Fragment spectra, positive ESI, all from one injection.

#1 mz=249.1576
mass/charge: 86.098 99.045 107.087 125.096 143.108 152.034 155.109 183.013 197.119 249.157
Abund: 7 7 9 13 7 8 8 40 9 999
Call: Composition C12H22N2NaO2+; not identified further. Another ion of the same compound would help confirm this. Retention time: 0.8 min.

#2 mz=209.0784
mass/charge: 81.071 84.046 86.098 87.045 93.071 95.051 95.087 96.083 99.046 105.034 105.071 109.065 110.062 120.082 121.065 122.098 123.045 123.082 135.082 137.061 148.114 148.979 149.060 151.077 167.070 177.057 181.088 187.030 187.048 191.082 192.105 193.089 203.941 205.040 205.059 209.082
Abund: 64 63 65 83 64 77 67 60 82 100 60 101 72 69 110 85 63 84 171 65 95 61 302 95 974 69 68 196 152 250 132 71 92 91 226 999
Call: Fragments with one fitting formula: 109.065 C7H9O+. Retention time: 0.8 min.

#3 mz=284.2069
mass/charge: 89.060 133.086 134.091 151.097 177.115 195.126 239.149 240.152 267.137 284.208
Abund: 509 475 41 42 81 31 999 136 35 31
annotation: [C4H9O2+] [C6H13O3+] - [C6H15O4+] - - [C10H23O6+ loss of C2H7N] - - [C12H30NO6+ (precursor)]
Call: Tentatively 3,6,9,12,15-Pentaoxaheptadecan-1-ol, CCOCCOCCOCCOCCOCCO (C12H26O6, [M+NH4]+). Likely class: Organooxygen compounds. Retention time: 0.9 min.
Structure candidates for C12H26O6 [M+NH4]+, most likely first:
  55% 3,6,9,12,15-Pentaoxaheptadecan-1-ol, CCOCCOCCOCCOCCOCCO
  45% something else

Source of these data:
Source: Homo sapiens
Instrument: Q Exactive
Preparation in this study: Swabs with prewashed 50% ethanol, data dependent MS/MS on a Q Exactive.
Material: skin or object surface swab
Extract: 50% ethanol swab
Project: MS Group 4 Person 4.1 through 4.4
